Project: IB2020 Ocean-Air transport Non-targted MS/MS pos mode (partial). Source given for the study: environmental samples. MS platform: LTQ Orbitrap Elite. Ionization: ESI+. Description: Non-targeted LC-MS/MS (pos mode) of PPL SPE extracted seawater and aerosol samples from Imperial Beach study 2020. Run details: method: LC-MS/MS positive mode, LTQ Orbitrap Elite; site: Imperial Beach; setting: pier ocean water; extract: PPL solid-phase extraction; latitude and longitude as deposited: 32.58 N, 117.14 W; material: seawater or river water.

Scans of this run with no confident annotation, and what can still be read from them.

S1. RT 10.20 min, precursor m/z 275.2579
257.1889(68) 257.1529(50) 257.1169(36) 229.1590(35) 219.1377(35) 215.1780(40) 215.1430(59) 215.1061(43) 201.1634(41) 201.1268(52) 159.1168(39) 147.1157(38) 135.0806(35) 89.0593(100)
Composition C16H35O3+; not identified further. A better scan would help confirm this.

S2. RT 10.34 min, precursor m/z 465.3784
460.1641(22) 437.1481(12) 385.2908(32) 227.1989(9)[C14H27O2+] 177.1114(10) 133.0854(69) 117.0906(27)[C6H13O2+] 107.0698(9)[C4H11O3+] 97.1006(11)[C7H13+] 89.0592(89) 85.1008(13)[C6H13+] 71.0851(100)[C5H11+] 59.0488(33)[C3H7O+] 57.0701(34)[C4H9+]
[M+H]+ of C25H52O7; a weak lead is CCCCCCCCCCCCCOCCOCCOCCOCCOCCOCCO or something close to it. Likely class: Organooxygen compounds.
Chance of each structure for C25H52O7 [M+H]+: CCCCCCCCCCCCCOCCOCCOCCOCCOCCOCCO, p=0.20; CCCCCCCCCCCCOCC(C)OCCOCCOCCOCCOCCO (in silico), p=0.04; not listed, p=0.76

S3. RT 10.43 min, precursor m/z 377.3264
227.1995(10) 195.1221(60)[C8H19O5+ loss of C13H26] 177.1113(11) 151.0959(19)[C6H15O4+] 133.0854(86) 117.0907(10)[C6H13O2+] 107.0696(16)[C4H11O3+] 99.1161(5)[C7H15+] 97.1007(4)[C7H13+] 89.0592(100) 85.1007(56)[C6H13+] 71.0851(51)[C5H11+] 59.0487(13)[C3H7O+] 57.0695(21)[C4H9+]
[M+H]+ of C21H44O5; a weak lead is 2-[2-[2-(2-tridecoxyethoxy)ethoxy]ethoxy]ethanol, CCCCCCCCCCCCCOCCOCCOCCOCCO or something close to it. Likely class: Organooxygen compounds.
Chance of each structure for C21H44O5 [M+H]+: 2-[2-[2-(2-tridecoxyethoxy)ethoxy]ethoxy]ethanol, CCCCCCCCCCCCCOCCOCCOCCOCCO, p=0.57; not listed, p=0.43

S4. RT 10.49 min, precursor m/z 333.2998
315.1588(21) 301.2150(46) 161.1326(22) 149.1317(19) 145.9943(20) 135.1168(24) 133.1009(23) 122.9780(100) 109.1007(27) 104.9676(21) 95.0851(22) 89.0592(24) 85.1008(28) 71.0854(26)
Composition C19H41O4+; not identified further. A better scan would help confirm this.

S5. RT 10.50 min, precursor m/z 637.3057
581.2404(100)[C29H43O8P2+ loss of C4H8] 525.1782(76)[C25H35O8P2+ loss of C8H16] 469.1158(13)[C21H27O8P2+ loss of C12H24] 393.0851(45)[C15H23O8P2+] 337.0226(29)[C11H15O8P2+] 310.2791(2) 309.2785(5) 295.1071(3) 283.2615(7)[C18H35O2+] 275.0879(5) 239.0459(5)[C11H12O4P+] 189.1626(3) 184.0728(4) 147.1163(6)[C11H15+]
Tentatively CC(C)(C)c1ccc(OP2(=O)OCC3(CO2)COP(=O)(Oc2ccc(C(C)(C)C)cc2C(C)(C)C)OC3)c(C(C)(C)C)c1 (C33H50O8P2, [M+H]+). A better scan would help confirm this.
Chance of each structure for C33H50O8P2 [M+H]+: CC(C)(C)c1ccc(OP2(=O)OCC3(CO2)COP(=O)(Oc2ccc(C(C)(C)C)cc2C(C)(C)C)OC3)c(C(C)(C)C)c1, p=0.60; not listed, p=0.40

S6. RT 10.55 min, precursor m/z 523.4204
444.3376(8) 443.3327(56) 323.0858(29) 187.0354(5) 117.0904(37)[C6H13O2+] 113.1319(8)[C8H17+] 103.0750(5)[C5H11O2+] 97.1007(10)[C7H13+] 95.0852(5)[C7H11+] 89.0592(6) 83.0851(6)[C6H11+] 71.0851(100)[C5H11+] 59.0487(44)[C3H7O+] 57.0695(29)[C4H9+]
Ion C28H59O8+, likely [M+H]+ of C28H58O8; structure open. Likely class: Organooxygen compounds.

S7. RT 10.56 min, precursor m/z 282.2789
282.2785(100)[precursor] 265.2520(37)[C18H33O+ loss of NH3] 247.2415(46)[C18H31+ loss of H2O + NH3] 163.1478(10) 149.1320(16)[C11H17+ loss of C7H19NO] 135.1165(16)[C10H15+ loss of C8H21NO] 128.1066(12)[C7H14NO+ loss of C11H22] 121.1007(10)[C9H13+ loss of C9H23NO] 114.0909(15)[C6H12NO+ loss of C12H24] 111.1164(16)[C8H15+ loss of C10H21NO] 109.1008(11)[C8H13+ loss of C10H23NO] 97.1007(22)[C7H13+ loss of C11H23NO] 95.0851(13)[C7H11+ loss of C11H25NO] 83.0851(16)[C6H11+ loss of C12H25NO]
Tentatively the lipid FA 18:1 amide (C18H35NO, [M+H]+).

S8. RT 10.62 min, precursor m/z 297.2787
265.2519(60)[C18H33O+ loss of CH4O] 247.2414(100)[C18H31+ loss of CH6O2] 177.1631(21) 163.1476(28)[C12H19+ loss of C7H18O2] 149.1321(39)[C11H17+ loss of C8H20O2] 135.1164(41)[C10H15+ loss of C9H22O2] 121.1007(26)[C9H13+ loss of C10H24O2] 111.1163(25)[C8H15+ loss of C11H22O2] 109.1007(23)[C8H13+ loss of C11H24O2] 97.1007(36)[C7H13+] 95.0850(28)[C7H11+] 83.0851(27)[C6H11+] 81.0695(19)[C6H9+] 69.0695(19)[C5H9+]
Ion C19H37O2+, likely [M+H]+ of C19H36O2; structure open. Likely class: Fatty Acyls.

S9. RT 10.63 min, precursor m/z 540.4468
327.2002(16)[C14H31O8+] 283.1746(6)[C12H27O7+] 239.1483(5)[C10H23O6+] 221.1378(2) 195.1223(2) 177.1116(25) 151.0962(3) 133.0854(100) 130.0858(4) 107.0698(6)[C4H11O3+] 89.0592(81) 87.0437(3) 85.1007(3) 71.0852(4)[C5H11+]
[M+NH4]+ of C28H58O8; a weak lead is CCCCCCCCCCCCCCOCCOCCOCCOCCOCCOCCOCCO or something close to it. Likely class: Organooxygen compounds.
Chance of each structure for C28H58O8 [M+NH4]+: CCCCCCCCCCCCCCOCCOCCOCCOCCOCCOCCOCCO, p=0.59; not listed, p=0.41

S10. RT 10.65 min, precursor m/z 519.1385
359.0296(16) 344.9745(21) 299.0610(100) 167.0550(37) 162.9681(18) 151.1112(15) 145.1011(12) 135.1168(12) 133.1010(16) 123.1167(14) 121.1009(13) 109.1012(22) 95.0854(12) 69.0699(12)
Likely siloxane background ion. A better scan would help confirm this.

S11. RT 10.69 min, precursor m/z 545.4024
545.4010(100)[precursor] 363.1404(5) 301.1048(1) 275.0883(1) 257.0774(3) 231.0630(1) 213.0510(3) 177.1115(2) 169.0253(9) 133.0854(6) 124.9992(11) 89.0591(6) 85.1007(2)[C6H13+] 71.0850(2)[C5H11+]
Ion C28H58NaO8+, likely [M+Na]+ of C28H58O8; structure open. Another ion of the same compound would help confirm this.

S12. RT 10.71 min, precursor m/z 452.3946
435.3654(3) 239.1481(37)[C10H23O6+] 195.1224(9)[C8H19O5+] 177.1113(17) 151.0961(11)[C6H15O4+] 133.0854(93) 130.0855(4) 107.0697(12)[C4H11O3+] 97.1005(4)[C7H13+] 89.0592(100) 85.1007(15)[C6H13+] 83.0850(3) 71.0850(17)[C5H11+] 57.0695(9)[C4H9+]
[M+NH4]+ of C24H50O6; probably CCCCCCCCCCCCCCOCCOCCOCCOCCOCCO or a near isomer. Likely class: Organooxygen compounds.
Chance of each structure for C24H50O6 [M+NH4]+: CCCCCCCCCCCCCCOCCOCCOCCOCCOCCO, p=0.73; not listed, p=0.27

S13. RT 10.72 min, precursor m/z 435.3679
417.2727(9) 355.2809(22) 347.2222(8) 239.1479(9)[C10H23O6+ loss of C14H28] 177.1114(10) 151.0964(9)[C6H15O4+] 133.0854(66) 107.0699(11)[C4H11O3+] 97.1007(7)[C7H13+] 89.0592(100) 85.1007(19)[C6H13+] 83.0851(7)[C6H11+] 71.0851(19)[C5H11+] 57.0696(12)[C4H9+]
[M+H]+ of C24H50O6; a weak lead is CCCCCCCCCCCCCCOCCOCCOCCOCCOCCO or something close to it. Likely class: Organooxygen compounds.
Chance of each structure for C24H50O6 [M+H]+: CCCCCCCCCCCCCCOCCOCCOCCOCCOCCO, p=0.50; not listed, p=0.50

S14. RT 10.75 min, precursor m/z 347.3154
315.2309(17) 241.1241(17) 163.1483(15)[C12H19+ loss of C8H24O4] 157.1022(15) 151.0959(40)[C6H15O4+ loss of C14H28] 133.1010(16)[C10H13+] 133.0859(21) 123.1171(17)[C9H15+] 121.1011(21)[C9H13+] 107.0704(18)[C4H11O3+] 95.0855(16)[C7H11+] 89.0592(100) 85.1012(21)[C6H13+] 71.0857(18)[C5H11+]
Ion C20H43O4+, likely [M+H]+ of C20H42O4; structure open.
Chance of each structure for C20H42O4 [M+H]+: 2-[2-(2-tetradecoxyethoxy)ethoxy]ethanol, CCCCCCCCCCCCCCOCCOCCOCCO, p=0.38; 2-[2-(2-tetradecan-5-yloxyethoxy)ethoxy]ethanol, CCCCCCCCCC(CCCC)OCCOCCOCCO, p=0.09; 2-[2-(2-tetradecan-7-yloxyethoxy)ethoxy]ethanol, CCCCCCCC(CCCCCC)OCCOCCOCCO, p=0.04; 1-[2-[2-(2-hexoxyethoxy)ethoxy]ethoxy]octane, CCCCCCCCOCCOCCOCCOCCCCCC, p=0.03; not listed, p=0.46

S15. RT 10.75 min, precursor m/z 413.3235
413.3239(100)[precursor] 395.2912(1) 259.1686(3) 231.0623(14) 169.0251(3) 133.0855(9) 129.0548(2)[C6H9O3+] 124.9992(2) 109.1009(2)[C8H13+] 95.0849(2)[C7H11+] 89.0592(7) 85.1006(2)[C6H13+] 83.0851(2)[C6H11+] 71.0852(2)[C5H11+]
Ion C22H46NaO5+, likely [M+Na]+ of C22H46O5; structure open. Another ion of the same compound would help confirm this.
